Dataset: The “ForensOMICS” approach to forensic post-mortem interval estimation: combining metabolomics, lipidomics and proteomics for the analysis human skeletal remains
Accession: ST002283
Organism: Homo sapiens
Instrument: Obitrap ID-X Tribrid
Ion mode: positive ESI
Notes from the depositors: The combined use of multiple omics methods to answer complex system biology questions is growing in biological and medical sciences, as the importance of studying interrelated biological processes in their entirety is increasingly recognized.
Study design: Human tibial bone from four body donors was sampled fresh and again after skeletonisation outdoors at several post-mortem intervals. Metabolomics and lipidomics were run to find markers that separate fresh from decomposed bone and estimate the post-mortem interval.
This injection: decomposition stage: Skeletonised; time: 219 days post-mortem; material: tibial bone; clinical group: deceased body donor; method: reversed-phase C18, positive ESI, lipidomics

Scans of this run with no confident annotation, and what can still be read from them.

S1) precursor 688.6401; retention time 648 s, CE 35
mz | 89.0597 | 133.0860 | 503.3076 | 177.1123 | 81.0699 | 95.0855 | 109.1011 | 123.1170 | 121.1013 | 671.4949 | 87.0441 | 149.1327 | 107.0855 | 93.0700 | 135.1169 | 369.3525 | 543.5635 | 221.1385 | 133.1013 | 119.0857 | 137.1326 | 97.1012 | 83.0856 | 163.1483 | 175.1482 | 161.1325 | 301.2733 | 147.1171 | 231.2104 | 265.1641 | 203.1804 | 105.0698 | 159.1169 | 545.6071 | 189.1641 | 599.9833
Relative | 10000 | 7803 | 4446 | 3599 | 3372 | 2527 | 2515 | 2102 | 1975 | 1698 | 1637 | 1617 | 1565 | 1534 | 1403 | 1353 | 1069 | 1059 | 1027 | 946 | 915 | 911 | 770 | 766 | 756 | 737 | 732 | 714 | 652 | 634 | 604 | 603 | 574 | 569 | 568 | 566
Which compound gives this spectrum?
Fragments with one fitting formula: 163.1483 C12H19+, 161.1325 C12H17+, 159.1169 C12H15+, 149.1327 C11H17+, 147.1171 C11H15+, 137.1326 C10H17+, 135.1169 C10H15+, 123.1170 C9H15+, 121.1013 C9H13+, 119.0857 C9H11+, 109.1011 C8H13+, 107.0855 C8H11+, 105.0698 C8H9+, 97.1012 C7H13+, 95.0855 C7H11+, 93.0700 C7H9+, 89.0597 C4H9O2+, 87.0441 C4H7O2+, 83.0856 C6H11+, 81.0699 C6H9+. The spectrum may be mixed.

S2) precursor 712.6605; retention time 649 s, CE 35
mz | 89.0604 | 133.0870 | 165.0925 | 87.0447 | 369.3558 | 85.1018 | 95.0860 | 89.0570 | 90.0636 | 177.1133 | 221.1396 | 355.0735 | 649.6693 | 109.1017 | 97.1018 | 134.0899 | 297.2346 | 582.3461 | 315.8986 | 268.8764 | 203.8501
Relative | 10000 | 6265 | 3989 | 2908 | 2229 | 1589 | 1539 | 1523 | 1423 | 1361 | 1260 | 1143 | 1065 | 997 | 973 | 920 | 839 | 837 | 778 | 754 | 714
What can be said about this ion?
Fragments with one fitting formula: 109.1017 C8H13+, 97.1018 C7H13+, 95.0860 C7H11+, 89.0604 C4H9O2+, 87.0447 C4H7O2+, 85.1018 C6H13+. The spectrum may be mixed.

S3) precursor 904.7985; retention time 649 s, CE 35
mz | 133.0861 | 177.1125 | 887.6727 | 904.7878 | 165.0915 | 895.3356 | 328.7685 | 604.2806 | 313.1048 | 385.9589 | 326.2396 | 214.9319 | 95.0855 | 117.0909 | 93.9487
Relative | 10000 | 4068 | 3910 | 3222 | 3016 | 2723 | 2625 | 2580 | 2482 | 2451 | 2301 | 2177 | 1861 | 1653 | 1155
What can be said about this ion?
Best ion formula, uncertain: C56H106NO7+. This scan alone may not settle the call.

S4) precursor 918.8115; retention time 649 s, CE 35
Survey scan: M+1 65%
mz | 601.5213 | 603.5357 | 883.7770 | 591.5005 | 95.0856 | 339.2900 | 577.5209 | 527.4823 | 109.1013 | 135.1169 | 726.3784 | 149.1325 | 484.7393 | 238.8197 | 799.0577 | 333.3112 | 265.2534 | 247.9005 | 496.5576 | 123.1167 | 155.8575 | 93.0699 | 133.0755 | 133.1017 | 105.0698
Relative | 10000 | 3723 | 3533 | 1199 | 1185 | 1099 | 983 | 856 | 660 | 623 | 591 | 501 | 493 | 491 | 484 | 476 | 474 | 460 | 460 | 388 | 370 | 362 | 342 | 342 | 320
annotation | C39H69O4+ | C39H71O4+ | C57H103O6+ | C37H67O5+ | C7H11+ | C21H39O3+ | C37H69O4+ | C36H63O2+ | C8H13+ | C10H15+ | - | C11H17+ | - | - | - | - | C18H33O+ | - | - | - | - | - | - | - | -
What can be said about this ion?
Ion C57H108NO7+, likely [M+NH4]+ of C57H104O7; structure open. Class: Glycerolipids.

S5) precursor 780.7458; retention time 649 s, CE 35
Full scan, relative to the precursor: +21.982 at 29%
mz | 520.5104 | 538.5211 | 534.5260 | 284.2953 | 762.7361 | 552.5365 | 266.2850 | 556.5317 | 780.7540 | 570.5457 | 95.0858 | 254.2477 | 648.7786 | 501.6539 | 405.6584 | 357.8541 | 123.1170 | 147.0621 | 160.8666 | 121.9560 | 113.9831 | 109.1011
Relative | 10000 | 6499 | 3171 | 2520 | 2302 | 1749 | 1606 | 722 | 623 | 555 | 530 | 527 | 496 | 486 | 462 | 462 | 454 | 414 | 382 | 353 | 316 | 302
annotation | C34H66NO2+ | C34H68NO3+ | C35H68NO2+ | C18H38NO+ | C49H96NO4+ | C35H70NO3+ | C18H36N+ | C34H70NO4+ | C49H98NO5+ (precursor) | C35H72NO4+ | C7H11+ | C16H32NO+ | - | - | - | - | C9H15+ | - | - | - | - | -
Which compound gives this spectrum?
Tentatively CCCCCCCCCCCCCCCC(O)C(CO)NC(=O)CC(CCCCCCCCCCCCC)OC(=O)CCCCCCCCCCCCCC or a related isomer (C49H97NO5, [M+H]+).
Structure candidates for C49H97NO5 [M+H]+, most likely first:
- CCCCCCCCCCCCCCCC(O)C(CO)NC(=O)CC(CCCCCCCCCCCCC)OC(=O)CCCCCCCCCCCCCC: 63%
- CCCCCCCCCCCCCCCC(O)C(CO)NC(=O)CCCCCCCCCCCCCCCOC(=O)CCCCCCCCCCCCCC: 8%
- something else: 29%

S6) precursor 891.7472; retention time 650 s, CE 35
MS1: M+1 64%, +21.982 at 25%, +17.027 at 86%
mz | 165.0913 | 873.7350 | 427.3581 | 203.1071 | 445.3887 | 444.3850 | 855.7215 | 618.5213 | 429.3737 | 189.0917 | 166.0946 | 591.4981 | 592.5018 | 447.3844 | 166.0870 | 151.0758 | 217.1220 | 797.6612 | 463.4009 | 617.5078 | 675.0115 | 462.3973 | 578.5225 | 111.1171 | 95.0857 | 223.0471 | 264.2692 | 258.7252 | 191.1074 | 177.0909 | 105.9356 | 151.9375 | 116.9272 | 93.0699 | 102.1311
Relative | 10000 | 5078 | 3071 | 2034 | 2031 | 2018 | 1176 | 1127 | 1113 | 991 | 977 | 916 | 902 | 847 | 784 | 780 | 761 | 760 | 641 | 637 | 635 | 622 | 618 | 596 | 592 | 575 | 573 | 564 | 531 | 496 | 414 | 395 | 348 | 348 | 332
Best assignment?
Losses from the precursor: H2O to 873.7350. Fragments with one fitting formula: 166.0870 C9H12NO2+, 165.0913 C10H13O2+, 151.0758 C9H11O2+, 111.1171 C8H15+, 95.0857 C7H11+.

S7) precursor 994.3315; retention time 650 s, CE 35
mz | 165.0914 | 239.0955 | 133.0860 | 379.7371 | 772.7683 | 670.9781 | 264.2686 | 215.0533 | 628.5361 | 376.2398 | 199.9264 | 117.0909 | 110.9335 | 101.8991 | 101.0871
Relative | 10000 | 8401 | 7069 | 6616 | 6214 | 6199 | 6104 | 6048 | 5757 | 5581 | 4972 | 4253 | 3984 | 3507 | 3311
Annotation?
Likely siloxane background ion. This scan alone may not settle the call. The spectrum may be mixed.

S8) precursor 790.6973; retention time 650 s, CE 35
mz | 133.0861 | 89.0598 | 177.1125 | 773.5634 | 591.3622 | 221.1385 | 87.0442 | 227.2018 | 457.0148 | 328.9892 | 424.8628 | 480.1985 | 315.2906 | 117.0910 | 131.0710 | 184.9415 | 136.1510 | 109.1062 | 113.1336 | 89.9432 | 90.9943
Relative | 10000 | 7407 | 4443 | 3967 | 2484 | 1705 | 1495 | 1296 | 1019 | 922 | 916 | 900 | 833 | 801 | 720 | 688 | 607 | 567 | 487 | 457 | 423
annotation | - | - | - | - | - | - | C4H7O2+ | C14H27O2+ | - | - | - | - | C19H39O3+ | C6H13O2+ | C6H11O3+ | - | - | - | C8H17+ | - | -
Annotation?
Best ion formula, uncertain: C49H92NO6+.

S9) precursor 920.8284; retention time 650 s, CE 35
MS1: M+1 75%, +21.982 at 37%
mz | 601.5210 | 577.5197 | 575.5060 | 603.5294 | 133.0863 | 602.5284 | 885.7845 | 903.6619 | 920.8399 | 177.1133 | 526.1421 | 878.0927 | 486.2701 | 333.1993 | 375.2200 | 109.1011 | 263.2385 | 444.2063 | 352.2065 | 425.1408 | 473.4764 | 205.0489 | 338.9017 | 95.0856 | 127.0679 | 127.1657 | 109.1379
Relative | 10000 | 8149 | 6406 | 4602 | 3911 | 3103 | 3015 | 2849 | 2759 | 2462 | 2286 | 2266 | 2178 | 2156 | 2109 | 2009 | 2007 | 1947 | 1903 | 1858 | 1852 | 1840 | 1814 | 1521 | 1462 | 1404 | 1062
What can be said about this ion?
Fragments with one fitting formula: 109.1011 C8H13+, 95.0856 C7H11+.

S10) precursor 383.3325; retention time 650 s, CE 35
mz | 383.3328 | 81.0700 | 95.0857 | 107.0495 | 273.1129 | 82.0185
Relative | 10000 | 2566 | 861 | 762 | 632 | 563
annotation | C27H43O+ (precursor) | C6H9+ | C7H11+ | C7H7O+ | - | -
Which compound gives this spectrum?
Best ion formula, uncertain: C27H43O+.
Structure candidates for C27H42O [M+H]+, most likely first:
- 3,5-cholestadien-7-one, CC(C)CCCC(C)C1CCC2C3C(=O)C=C4C=CCCC4(C)C3CCC12C: 30%
- CC(C)CCCC(C)C1CCC2C3C(C=O)=C4C=CCCC4(C)C3CCC12C: 8%
- something else: 62%

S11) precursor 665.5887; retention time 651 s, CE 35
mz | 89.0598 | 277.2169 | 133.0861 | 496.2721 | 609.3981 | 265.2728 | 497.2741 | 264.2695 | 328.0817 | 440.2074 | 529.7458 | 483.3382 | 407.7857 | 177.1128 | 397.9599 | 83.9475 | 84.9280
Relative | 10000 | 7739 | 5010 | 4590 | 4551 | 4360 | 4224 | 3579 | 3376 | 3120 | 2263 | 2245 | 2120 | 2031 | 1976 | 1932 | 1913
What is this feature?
Best ion formula, uncertain: C45H77O3+. This scan alone may not settle the call. Some main peaks are unassigned, so the spectrum may be mixed. The spectrum may be mixed.

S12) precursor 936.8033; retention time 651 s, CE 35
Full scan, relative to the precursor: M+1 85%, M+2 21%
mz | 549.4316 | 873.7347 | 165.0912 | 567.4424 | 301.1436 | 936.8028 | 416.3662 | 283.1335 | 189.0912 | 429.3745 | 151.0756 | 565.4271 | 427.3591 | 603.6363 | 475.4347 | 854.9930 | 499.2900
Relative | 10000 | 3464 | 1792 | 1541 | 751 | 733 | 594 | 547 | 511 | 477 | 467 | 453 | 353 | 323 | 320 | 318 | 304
annotation | C37H57O3+ | C58H97O5+ | C10H13O2+ | C37H59O4+ | C18H21O4+ | C60H106NO6+ (precursor) | - | C18H19O3+ | C12H13O2+ | C29H49O2+ | C9H11O2+ | C37H57O4+ | - | - | - | - | -
Which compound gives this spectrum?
Best ion formula, uncertain: C60H106NO6+.

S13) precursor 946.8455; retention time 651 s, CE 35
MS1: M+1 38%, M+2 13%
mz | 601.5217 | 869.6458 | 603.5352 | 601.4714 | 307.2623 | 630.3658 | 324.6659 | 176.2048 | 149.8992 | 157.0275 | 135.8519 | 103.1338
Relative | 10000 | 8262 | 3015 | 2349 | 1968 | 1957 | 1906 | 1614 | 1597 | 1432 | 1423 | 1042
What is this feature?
Best ion formula, uncertain: C59H112NO7+. This scan alone may not settle the call.

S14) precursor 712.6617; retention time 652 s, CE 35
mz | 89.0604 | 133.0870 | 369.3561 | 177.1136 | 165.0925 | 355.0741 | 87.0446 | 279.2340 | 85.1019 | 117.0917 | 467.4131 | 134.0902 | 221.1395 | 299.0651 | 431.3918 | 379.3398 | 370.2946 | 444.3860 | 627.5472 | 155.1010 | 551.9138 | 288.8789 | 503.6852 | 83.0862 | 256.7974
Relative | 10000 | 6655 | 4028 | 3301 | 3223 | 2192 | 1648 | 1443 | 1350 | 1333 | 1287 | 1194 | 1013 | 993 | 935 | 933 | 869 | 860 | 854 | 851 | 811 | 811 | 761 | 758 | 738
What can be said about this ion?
Fragments with one fitting formula: 117.0917 C6H13O2+, 89.0604 C4H9O2+, 87.0446 C4H7O2+, 83.0862 C6H11+. The spectrum may be mixed.

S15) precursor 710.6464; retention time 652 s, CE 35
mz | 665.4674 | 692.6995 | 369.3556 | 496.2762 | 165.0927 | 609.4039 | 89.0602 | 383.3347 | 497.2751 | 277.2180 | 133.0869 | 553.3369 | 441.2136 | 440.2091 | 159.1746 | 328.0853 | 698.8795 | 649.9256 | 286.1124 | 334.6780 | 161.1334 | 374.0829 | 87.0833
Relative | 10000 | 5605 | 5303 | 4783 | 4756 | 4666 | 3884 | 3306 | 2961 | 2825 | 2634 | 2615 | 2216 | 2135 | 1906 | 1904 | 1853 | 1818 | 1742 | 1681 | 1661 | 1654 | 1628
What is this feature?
Fragments with one fitting formula: 159.1746 C10H23O+, 89.0602 C4H9O2+. The spectrum may be mixed.
